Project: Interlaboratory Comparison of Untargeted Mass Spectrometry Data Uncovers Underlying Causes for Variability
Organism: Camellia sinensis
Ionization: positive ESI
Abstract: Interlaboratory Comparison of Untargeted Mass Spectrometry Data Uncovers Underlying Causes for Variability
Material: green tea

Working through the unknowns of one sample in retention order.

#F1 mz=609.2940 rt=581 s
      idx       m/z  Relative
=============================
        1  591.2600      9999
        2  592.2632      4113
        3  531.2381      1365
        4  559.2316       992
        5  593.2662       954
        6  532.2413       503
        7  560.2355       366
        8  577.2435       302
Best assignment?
Likely siloxane background ion. This scan alone may not settle the call.

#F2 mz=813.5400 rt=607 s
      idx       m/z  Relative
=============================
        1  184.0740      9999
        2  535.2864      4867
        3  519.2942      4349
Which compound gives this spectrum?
Likely siloxane background ion. This scan alone may not settle the call.

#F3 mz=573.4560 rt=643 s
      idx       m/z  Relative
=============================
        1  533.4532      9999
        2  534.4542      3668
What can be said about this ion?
Likely siloxane background ion. This scan alone may not settle the call.

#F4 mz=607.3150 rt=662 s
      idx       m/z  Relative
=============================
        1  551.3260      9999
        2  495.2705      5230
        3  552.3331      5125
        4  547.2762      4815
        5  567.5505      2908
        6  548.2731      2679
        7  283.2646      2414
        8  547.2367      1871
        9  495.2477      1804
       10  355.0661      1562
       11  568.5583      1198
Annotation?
Likely siloxane background ion. This scan alone may not settle the call.

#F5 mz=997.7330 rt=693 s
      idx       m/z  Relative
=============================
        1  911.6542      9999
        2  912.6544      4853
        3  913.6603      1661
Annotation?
Likely siloxane background ion. This scan alone may not settle the call.

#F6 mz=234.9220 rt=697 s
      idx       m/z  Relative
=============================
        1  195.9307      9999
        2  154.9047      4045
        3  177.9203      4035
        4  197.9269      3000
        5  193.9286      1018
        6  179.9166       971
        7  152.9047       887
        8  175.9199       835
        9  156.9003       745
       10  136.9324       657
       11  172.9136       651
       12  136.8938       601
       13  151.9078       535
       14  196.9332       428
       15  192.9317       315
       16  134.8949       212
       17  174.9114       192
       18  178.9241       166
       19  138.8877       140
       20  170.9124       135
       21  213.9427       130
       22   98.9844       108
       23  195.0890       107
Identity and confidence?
Likely inorganic or metal-containing ion.

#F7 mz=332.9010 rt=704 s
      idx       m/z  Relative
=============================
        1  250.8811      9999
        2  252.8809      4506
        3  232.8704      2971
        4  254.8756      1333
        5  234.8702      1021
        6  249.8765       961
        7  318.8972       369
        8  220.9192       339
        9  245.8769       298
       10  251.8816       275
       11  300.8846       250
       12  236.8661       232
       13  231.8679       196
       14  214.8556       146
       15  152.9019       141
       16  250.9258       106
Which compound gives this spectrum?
Likely inorganic or metal-containing ion.

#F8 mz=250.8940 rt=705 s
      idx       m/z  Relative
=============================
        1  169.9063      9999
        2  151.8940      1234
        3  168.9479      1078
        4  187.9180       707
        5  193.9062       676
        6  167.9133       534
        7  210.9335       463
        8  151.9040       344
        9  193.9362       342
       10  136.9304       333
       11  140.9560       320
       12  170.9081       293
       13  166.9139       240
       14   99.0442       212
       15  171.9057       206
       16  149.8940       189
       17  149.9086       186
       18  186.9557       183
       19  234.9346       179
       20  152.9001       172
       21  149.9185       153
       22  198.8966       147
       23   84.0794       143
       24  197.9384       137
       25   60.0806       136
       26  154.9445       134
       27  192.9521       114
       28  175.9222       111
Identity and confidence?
Likely inorganic or metal-containing ion.

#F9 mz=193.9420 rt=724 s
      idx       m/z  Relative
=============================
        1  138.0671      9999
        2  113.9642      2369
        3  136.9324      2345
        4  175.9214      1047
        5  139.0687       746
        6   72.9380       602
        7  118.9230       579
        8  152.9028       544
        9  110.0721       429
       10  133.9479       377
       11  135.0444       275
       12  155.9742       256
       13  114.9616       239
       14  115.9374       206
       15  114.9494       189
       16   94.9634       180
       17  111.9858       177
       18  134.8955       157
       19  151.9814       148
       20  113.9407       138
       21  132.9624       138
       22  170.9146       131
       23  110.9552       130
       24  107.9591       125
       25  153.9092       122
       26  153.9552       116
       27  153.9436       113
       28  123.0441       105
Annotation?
Likely inorganic or metal-containing ion.

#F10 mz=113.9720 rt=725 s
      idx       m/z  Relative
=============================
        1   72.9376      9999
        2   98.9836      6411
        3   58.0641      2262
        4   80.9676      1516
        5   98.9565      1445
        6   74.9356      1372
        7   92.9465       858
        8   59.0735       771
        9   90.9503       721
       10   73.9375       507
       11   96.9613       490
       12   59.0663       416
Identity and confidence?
Likely inorganic or metal-containing ion.

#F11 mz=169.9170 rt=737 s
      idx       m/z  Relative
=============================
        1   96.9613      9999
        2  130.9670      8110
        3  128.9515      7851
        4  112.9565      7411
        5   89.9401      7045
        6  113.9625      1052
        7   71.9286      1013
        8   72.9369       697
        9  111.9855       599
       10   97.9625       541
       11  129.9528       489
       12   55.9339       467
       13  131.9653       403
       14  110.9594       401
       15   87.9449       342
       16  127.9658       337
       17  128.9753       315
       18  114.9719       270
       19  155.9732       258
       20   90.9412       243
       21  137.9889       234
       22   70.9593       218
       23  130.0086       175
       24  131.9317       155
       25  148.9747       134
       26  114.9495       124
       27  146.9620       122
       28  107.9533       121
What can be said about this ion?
Likely inorganic or metal-containing ion.

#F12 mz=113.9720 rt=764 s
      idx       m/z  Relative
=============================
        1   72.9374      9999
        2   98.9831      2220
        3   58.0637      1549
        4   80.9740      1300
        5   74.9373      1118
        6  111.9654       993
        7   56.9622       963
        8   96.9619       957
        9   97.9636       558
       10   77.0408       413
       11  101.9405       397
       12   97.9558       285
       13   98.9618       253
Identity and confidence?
Likely inorganic or metal-containing ion.
